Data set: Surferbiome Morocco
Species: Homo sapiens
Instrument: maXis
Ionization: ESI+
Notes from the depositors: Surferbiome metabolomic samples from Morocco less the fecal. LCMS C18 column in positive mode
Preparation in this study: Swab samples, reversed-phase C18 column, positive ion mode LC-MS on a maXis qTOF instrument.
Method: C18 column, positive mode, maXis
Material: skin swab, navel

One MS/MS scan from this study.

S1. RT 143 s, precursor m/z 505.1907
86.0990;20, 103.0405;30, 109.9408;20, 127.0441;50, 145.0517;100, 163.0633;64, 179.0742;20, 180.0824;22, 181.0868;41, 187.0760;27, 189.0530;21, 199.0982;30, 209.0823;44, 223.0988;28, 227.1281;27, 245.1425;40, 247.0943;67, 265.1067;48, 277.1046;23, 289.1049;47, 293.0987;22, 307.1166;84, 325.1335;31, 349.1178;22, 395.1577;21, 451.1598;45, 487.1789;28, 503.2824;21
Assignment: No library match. No formula scored well. Losses from the precursor: H2O to 487.1789, 3 H2O to 451.1598, C12H20O10 to 181.0868.
